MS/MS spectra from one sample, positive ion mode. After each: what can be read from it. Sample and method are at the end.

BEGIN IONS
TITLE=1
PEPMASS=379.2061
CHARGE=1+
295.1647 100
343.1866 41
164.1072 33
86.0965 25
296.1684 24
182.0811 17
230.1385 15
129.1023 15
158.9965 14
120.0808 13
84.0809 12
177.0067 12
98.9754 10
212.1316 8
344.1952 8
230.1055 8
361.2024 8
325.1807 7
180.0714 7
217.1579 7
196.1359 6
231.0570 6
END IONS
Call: Losses from the precursor: 2 H2O to 343.1866. Fragments with one fitting formula: 120.0808 C8H10N+, 86.0965 C5H12N+, 84.0809 C5H10N+. RT 88 s.

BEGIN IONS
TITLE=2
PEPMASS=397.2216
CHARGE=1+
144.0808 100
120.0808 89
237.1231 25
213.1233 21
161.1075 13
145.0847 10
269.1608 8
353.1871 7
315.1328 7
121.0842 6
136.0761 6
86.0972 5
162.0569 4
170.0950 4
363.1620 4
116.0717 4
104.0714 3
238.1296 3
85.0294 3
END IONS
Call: Fragments with one fitting formula: 161.1075 C10H13N2+, 144.0808 C10H10N+, 120.0808 C8H10N+. RT 88 s.

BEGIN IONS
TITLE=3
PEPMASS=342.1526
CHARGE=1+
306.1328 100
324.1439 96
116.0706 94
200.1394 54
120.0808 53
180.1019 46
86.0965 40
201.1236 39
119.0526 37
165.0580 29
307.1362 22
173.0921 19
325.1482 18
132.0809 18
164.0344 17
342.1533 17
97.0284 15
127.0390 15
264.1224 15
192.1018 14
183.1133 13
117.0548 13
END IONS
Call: Losses from the precursor: 2 H2O to 306.1328. Ion formula probably C16H24NO7+. A better scan would help confirm this. Estimated probability 0.67. RT 90 s.
Candidates for C16H23NO7 [M+H]+, with the chance of each: COC(=O)C(Cc1ccccc1)NCC(=O)C(O)C(O)C(O)CO: 12% | COC(=O)C(Cc1ccccc1)NCC1(O)OC(CO)C(O)C1O (in silico): 4% | something else: 84%

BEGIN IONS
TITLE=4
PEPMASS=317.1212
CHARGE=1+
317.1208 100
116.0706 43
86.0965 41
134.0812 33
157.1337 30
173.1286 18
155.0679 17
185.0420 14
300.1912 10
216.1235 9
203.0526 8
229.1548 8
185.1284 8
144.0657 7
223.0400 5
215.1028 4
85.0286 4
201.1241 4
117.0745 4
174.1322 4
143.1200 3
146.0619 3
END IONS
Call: Losses from the precursor: C6H10O5 to 155.0679. Fragments with one fitting formula: 134.0812 C5H12NO3+, 116.0706 C5H10NO2+, 86.0965 C5H12N+. RT 91 s.

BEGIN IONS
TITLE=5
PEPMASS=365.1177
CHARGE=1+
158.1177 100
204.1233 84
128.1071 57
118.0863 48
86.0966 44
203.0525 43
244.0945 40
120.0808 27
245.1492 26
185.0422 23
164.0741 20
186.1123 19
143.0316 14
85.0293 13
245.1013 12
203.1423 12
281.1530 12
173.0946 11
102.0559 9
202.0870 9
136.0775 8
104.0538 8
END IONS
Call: Fragments with one fitting formula: 120.0808 C8H10N+, 118.0863 C5H12NO2+, 86.0966 C5H12N+. RT 91 s.

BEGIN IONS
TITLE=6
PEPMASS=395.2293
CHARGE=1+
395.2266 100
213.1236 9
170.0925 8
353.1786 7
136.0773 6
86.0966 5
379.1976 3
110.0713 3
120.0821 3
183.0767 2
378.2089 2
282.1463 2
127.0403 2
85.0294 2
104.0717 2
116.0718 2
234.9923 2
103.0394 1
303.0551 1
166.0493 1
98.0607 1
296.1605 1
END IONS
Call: Ion C17H32N4NaO5+, likely [M+Na]+ of C17H32N4O5; structure open. This ion alone may not settle the call. Estimated probability 0.80. RT 91 s.

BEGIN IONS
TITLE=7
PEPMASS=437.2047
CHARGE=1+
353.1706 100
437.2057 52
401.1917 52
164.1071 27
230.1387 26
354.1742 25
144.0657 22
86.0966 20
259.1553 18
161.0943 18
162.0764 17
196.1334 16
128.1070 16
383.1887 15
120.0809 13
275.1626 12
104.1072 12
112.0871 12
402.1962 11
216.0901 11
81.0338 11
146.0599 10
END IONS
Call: Fragments with one fitting formula: 144.0657 C6H10NO3+, 120.0809 C8H10N+, 86.0966 C5H12N+. RT 92 s.

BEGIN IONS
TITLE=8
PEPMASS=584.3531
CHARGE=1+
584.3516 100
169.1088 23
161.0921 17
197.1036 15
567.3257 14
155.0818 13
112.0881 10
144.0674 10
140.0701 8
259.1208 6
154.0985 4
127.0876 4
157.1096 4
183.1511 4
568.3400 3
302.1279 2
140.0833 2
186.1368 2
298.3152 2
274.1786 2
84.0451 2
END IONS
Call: Losses from the precursor: NH3 to 567.3257. Fragments with one fitting formula: 161.0921 C6H13N2O3+, 127.0876 C6H11N2O+, 84.0451 C4H6NO+. Ranked ion formulas (unconfirmed): C29H50N3O9+ 0.32. RT 93 s.

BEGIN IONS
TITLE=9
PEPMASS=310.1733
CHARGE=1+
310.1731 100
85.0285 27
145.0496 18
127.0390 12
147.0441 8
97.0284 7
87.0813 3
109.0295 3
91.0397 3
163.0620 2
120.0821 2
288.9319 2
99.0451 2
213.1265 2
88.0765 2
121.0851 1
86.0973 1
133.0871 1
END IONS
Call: Fragments with one fitting formula: 109.0295 C6H5O2+, 87.0813 C5H11O+, 85.0285 C4H5O2+. RT 93 s.

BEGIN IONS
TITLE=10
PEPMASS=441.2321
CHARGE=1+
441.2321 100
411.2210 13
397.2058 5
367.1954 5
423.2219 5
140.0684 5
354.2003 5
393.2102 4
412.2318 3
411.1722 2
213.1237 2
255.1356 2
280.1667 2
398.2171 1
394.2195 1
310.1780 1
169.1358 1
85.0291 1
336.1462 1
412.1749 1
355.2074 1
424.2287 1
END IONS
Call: Losses from the precursor: H2O to 423.2219, CH2O to 411.2210. Ion formula probably C18H34N4NaO7+. This ion alone may not settle the call. Estimated probability 0.72. RT 96 s.

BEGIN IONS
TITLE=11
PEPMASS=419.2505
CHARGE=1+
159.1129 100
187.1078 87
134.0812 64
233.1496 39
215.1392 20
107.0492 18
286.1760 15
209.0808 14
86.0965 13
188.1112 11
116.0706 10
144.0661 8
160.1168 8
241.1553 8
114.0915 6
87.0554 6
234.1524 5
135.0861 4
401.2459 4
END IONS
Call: Fragments: 233.1496 C10H21N2O4+, 215.1392 C10H19N2O3+, 187.1078 C8H15N2O3+, 159.1129 C7H15N2O2+, 134.0812 C5H12NO3+, 107.0492 C7H7O+. Ion formula probably C18H35N4O7+. Estimated probability 0.74. RT 97 s.

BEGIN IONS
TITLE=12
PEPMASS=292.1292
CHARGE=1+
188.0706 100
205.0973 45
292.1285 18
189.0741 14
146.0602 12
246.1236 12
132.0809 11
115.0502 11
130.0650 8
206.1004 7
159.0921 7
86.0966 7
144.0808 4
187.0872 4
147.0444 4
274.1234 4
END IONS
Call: Losses from the precursor: CH2O2 to 246.1236. [M+H]+ of C14H17N3O4; probably NC(CO)C(=O)NC(Cc1c[nH]c2ccccc12)C(=O)O or a near isomer. Class: Carboxylic acids and derivatives. Estimated probability 0.72. RT 97 s.
Candidates for C14H17N3O4 [M+H]+, with the chance of each: NC(CO)C(=O)NC(Cc1c[nH]c2ccccc12)C(=O)O: 72% | something else: 28%

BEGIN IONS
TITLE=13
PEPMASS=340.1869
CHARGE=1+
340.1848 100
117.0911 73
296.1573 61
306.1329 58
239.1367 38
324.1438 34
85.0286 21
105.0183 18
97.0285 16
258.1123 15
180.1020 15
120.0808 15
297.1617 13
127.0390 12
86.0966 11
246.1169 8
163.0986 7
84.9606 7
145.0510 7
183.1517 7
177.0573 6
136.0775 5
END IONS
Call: Ion formula C16H26N3O5+; adduct and structure open. This ion alone may not settle the call. RT 98 s.

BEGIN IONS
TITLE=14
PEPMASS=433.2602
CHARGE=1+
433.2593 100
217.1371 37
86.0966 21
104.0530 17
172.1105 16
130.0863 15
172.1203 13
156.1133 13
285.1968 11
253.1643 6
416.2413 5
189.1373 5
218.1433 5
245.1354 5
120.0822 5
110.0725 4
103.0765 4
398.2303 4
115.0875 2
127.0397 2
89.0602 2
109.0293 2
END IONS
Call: Fragments with one fitting formula: 115.0875 C5H11N2O+, 103.0765 C5H11O2+, 86.0966 C5H12N+. RT 99 s.

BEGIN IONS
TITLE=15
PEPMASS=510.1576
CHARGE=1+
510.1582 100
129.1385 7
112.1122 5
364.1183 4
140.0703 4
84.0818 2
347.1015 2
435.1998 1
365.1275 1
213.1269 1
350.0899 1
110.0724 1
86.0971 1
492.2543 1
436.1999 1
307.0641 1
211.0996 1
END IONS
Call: Ion formula C21H29NNaO12+; adduct and structure open. This ion alone may not settle the call. RT 99 s.

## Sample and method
Species: Zea mays
MS platform: Q-Exactive
Preparation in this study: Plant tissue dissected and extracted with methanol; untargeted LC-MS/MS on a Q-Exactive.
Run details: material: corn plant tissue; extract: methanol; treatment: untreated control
Title: Corn-Bacillus Interaction V
